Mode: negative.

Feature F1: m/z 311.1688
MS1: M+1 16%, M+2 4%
54.0846:513,59.0135:489 "C2H3O2-",63.9244:461,141.8437:468,183.0116:3699 "C8H7O3S-",276.2284:583,311.1685:10000 "C17H27O3S- (precursor)"
Best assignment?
Ion C17H27O3S-, likely [M-H]- of C17H28O3S; structure open. Likely class: Benzene and substituted derivatives. A better scan would help confirm this. Estimated probability 0.93. tR 21.1 min. CE 35.
Possible structures for C17H28O3S [M-H]- (probability): 4-undecan-3-ylbenzenesulfonic acid, CCCCCCCCC(CC)c1ccc(S(=O)(=O)O)cc1, p=0.12; 4-undecan-6-ylbenzenesulfonic acid, CCCCCC(CCCCC)c1ccc(S(=O)(=O)O)cc1, p=0.10; C11-LAS, CCCCCCC(CCCC)c1ccc(S(=O)(=O)O)cc1, p=0.06; 4-undecan-2-ylbenzenesulfonic acid, CCCCCCCCCC(C)c1ccc(S(=O)(=O)O)cc1, p=0.06; something else, p=0.66

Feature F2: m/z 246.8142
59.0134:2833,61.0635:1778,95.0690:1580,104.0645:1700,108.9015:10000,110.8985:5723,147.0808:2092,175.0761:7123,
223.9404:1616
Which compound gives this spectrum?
Reads as inorganic or metal-containing ion. A better scan would help confirm this. Estimated probability 0.78. tR 21.1 min. CE 35.

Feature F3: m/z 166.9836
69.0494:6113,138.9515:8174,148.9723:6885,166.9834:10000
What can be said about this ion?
Reads as inorganic or metal-containing ion. A better scan would help confirm this. Estimated probability 0.78. tR 21.1 min. CE 35.

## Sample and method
Species: Vibrio cholerae
Acquired on: Thermo Fusion Orbitrap
Strain: N16961 background
Material: bacterial cells
Genotype: wild type
Method: hilic neg
Sample metadata: sample source: Bacterial origin
Project: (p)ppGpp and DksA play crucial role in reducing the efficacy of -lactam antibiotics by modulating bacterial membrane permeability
